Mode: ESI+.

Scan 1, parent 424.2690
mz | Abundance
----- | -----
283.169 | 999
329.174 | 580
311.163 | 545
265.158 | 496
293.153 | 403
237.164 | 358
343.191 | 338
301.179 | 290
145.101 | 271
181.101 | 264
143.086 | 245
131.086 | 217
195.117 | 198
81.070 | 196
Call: Ion C23H38NO6+, likely [M+NH4]+ of C23H34O6; structure open. Confidence 0.99. RT 3.3 min.

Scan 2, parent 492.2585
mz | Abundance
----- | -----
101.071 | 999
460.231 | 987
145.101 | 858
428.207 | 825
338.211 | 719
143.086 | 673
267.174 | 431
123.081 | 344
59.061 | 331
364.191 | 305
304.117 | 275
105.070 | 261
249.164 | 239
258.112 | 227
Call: Ion formula probably C26H38NO8+. Confidence 0.84. RT 3.5 min.

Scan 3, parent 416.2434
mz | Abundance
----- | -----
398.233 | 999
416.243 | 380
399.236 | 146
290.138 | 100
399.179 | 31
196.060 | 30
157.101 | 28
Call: Ion C24H34NO5+, likely [M+H]+ of C24H33NO5; structure open. Confidence 0.74. RT 2.7 min.

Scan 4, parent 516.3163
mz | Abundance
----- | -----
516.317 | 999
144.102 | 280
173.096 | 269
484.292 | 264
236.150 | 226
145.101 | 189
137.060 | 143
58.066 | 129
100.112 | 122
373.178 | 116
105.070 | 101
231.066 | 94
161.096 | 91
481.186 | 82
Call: Tentative formulas, best first: C26H46NO9+ 0.64. Precursor loses CH4O to 484.292. Fragments with one fitting formula: 145.101 C11H13+, 144.102 C7H14NO2+, 105.070 C8H9+, 100.112 C6H14N+, 58.066 C3H8N+. RT 2.9 min.

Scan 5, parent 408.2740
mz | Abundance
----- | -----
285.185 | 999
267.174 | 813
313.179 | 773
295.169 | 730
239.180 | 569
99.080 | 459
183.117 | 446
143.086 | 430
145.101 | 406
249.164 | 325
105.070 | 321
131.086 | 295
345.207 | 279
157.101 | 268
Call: Ion C23H38NO5+, likely [M+NH4]+ of C23H34O5; structure open. Confidence 0.96. RT 3.4 min.

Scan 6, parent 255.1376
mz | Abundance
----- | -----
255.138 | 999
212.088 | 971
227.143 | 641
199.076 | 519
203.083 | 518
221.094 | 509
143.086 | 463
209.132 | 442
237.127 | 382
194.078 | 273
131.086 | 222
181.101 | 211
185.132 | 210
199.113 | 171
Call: The ion is C17H19O2+. Confidence 0.94. RT 3.3 min.

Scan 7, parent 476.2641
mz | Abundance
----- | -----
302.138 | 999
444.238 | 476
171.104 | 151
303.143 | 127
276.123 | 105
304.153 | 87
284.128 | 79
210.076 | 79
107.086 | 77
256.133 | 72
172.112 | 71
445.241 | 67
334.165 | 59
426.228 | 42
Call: Ion formula probably C26H38NO7+. Confidence 0.63. RT 3.3 min.

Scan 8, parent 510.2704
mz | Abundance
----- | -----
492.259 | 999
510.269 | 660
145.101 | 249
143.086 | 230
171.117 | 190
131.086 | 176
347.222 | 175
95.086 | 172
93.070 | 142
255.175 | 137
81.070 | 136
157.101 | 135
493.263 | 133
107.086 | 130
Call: Tentative formulas, best first: C26H40NO9+ 0.77; C27H44NO4S2+ 0.15. Precursor loses H2O to 492.259. Fragments with one fitting formula: 171.117 C13H15+, 145.101 C11H13+, 143.086 C11H11+, 131.086 C10H11+, 95.086 C7H11+. RT 2.7 min.

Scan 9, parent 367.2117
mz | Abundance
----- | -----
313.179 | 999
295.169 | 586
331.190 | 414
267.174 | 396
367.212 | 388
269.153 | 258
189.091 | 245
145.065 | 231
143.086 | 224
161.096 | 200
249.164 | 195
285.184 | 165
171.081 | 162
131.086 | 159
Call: Ion C20H31O6+, likely [M+H]+ of C20H30O6; structure open. Confidence 0.88. RT 2.7 min.
Ranked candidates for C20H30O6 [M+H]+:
  C=C1C2CCC3C45COC(O)(C(O)C4C(C)(C)CCC5O)C3(C1O)C2O 0.07
  CC1=CC2C(O)(CC(CO)=CC3C4C(C)(C)C4(O)C(O)C(C)C32O)C1O 0.03
  other 0.90

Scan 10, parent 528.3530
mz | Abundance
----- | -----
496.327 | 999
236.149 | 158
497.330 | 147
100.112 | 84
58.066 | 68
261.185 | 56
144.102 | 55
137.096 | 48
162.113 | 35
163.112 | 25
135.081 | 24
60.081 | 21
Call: Ion formula probably C28H50NO8+. A better scan would help confirm this. Confidence 0.66. RT 3.6 min.

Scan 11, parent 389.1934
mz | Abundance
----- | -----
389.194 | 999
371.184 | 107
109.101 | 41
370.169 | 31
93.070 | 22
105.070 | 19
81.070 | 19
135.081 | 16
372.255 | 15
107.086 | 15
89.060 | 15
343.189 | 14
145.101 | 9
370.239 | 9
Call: Ion C20H30NaO6+, likely [M+Na]+ of C20H30O6; structure open. Confidence 0.75. RT 2.8 min.

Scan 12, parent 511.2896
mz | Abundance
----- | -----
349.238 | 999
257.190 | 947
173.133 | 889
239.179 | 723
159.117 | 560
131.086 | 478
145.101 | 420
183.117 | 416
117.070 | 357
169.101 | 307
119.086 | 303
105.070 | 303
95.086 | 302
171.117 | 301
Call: A weak lead: MGMG 18:5, C27H42O9, [M+H]+. Confidence 0.67. RT 3.2 min.

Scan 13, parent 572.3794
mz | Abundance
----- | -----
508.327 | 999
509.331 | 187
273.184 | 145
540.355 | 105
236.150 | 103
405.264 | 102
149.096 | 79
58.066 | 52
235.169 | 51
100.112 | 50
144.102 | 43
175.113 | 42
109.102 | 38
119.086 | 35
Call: Ion formula probably C30H54NO9+. A better scan would help confirm this. Confidence 0.85. RT 3.4 min.

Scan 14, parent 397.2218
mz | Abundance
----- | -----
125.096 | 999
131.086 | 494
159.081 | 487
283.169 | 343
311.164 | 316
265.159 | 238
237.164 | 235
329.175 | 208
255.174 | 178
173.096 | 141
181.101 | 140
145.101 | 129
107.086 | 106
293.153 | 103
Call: Ion C21H33O7+, likely [M+H]+ of C21H32O7; structure open. Confidence 0.71. RT 3.2 min.

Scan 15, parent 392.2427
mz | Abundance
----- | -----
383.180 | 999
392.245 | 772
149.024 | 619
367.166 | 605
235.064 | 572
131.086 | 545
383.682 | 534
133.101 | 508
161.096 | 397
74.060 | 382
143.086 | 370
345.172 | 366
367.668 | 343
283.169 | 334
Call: Ion formula probably C22H34NO5+. Confidence 0.60. RT 3.1 min.

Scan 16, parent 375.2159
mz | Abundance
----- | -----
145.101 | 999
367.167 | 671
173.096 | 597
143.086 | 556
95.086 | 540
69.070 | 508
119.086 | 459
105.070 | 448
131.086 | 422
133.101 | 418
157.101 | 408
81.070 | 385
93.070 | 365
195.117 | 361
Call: Ion C22H31O5+, likely [M+H]+ of C22H30O5; structure open. Confidence 0.86. RT 3.3 min.
Ranked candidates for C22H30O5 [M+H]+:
  CC(=O)OC1OC(=O)C(CCC=C(C)C)C2CCC(C)=CCC=C(C=O)C12 0.16
  other 0.84

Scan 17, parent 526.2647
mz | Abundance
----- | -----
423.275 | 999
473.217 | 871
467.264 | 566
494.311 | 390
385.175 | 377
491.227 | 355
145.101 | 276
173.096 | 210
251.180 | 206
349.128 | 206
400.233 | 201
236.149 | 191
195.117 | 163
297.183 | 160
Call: Ion formula probably C26H40NO10+. Confidence 0.63. RT 3.4 min.

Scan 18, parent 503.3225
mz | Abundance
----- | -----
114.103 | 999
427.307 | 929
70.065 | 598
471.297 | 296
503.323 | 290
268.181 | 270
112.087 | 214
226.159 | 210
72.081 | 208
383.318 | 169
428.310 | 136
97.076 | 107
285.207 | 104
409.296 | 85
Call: Ion C27H43N4O5+, likely [M+H]+ of C27H42N4O5; structure open. Confidence 0.82. RT 2.9 min.

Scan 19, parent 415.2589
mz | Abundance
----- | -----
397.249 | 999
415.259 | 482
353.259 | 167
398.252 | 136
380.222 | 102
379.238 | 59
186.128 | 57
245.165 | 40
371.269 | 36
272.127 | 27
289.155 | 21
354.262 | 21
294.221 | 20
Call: Ion C24H35N2O4+, likely [M+H]+ of C24H34N2O4; structure open. Confidence 0.85. RT 2.6 min.

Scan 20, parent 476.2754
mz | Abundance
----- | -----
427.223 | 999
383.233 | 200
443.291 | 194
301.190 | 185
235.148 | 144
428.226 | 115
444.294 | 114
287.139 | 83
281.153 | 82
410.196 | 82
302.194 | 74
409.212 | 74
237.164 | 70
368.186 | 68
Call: Tentative formulas, best first: C25H38N3O6+ 0.10. RT 3.1 min.

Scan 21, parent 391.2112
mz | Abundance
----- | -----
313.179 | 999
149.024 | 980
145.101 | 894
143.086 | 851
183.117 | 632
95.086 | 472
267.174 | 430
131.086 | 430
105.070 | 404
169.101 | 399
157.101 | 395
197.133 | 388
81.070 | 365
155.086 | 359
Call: Ion C22H31O6+, likely [M+H]+ of C22H30O6; structure open. Confidence 0.84. RT 3.6 min.
Ranked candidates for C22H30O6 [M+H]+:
  C=C1C2CC3OC(O)C4C(C)(C)CCC5OC(=O)C(C2)(C1OC(C)=O)C3C54C 0.05
  C=CC1(C)C=C2C(OC(C)=O)C3(O)OC(=O)C4(CCCC(C)(C)C34)C2(O)CC1 0.05
  other 0.90

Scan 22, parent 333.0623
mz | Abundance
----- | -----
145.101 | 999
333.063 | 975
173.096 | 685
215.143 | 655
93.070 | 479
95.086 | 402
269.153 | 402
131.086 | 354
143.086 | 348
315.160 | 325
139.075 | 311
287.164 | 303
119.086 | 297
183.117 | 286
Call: Tentatively Sulfadimethoxine, COc1cc(NS(=O)(=O)c2ccc(N)cc2)nc(OC)n1 or a related isomer (C12H14N4O4S, [M+Na]+). This ion alone may not settle the call. Confidence 0.53. RT 2.6 min.

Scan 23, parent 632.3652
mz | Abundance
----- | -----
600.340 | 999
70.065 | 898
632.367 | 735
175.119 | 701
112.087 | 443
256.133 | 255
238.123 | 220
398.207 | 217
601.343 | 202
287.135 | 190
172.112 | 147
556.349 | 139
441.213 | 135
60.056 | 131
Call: Precursor loses CH4O to 600.340. Fragments with one fitting formula: 172.112 C12H14N+, 70.065 C4H8N+. Often a marker: 70.065 (proline immonium); isomers are possible. RT 2.7 min.

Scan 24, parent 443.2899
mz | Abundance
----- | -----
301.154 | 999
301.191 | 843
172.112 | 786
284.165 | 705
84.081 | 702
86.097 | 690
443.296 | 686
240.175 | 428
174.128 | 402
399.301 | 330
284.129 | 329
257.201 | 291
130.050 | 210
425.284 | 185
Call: Tentative formulas, best first: C26H39N2O4+ 0.35. Precursor loses CO2 to 399.301. Fragments with one fitting formula: 174.128 C12H16N+, 172.112 C12H14N+, 130.050 C5H8NO3+, 86.097 C5H12N+, 84.081 C5H10N+. Often a marker: 86.097 (leucine or isoleucine immonium), 84.081 (lysine or pipecolate immonium); isomers are possible. RT 2.9 min.

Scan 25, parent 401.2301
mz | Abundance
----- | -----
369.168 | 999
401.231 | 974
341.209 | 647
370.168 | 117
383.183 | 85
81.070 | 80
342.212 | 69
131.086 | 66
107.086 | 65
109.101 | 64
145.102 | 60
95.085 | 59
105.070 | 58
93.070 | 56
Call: Ion formula probably C22H34NaO5+. RT 3.6 min.

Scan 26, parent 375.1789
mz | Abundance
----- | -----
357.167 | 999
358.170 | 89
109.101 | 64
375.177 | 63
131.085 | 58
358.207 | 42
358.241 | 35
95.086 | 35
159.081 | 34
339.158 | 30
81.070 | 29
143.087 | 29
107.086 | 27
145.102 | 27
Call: Ion formula probably C19H28NaO6+. This ion alone may not settle the call. Confidence 0.58. RT 2.6 min.

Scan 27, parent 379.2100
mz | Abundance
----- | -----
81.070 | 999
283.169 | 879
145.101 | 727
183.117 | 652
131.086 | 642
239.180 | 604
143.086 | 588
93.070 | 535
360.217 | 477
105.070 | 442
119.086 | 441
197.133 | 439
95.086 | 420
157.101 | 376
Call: Ion C21H31O6+, likely [M+H]+ of C21H30O6; structure open. Confidence 0.90. RT 2.9 min.

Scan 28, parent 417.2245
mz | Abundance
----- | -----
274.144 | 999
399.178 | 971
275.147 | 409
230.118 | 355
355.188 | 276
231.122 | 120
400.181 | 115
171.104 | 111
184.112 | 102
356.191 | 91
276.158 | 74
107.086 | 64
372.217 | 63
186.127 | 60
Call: Ion formula probably C22H34NaO6+. A better scan would help confirm this. RT 3.5 min.

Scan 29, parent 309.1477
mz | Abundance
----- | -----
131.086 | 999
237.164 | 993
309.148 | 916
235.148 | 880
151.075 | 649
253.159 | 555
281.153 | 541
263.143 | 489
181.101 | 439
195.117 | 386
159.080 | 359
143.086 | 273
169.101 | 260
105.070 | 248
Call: Ion formula probably C20H21O3+. Confidence 0.78. RT 3.0 min.

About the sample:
Source given for the study: environmental samples
MS platform: Q Exactive
Preparation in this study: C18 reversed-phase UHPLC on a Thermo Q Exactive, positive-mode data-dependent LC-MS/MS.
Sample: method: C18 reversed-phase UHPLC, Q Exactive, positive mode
Dataset: EMP 500 Metabolomics
Repository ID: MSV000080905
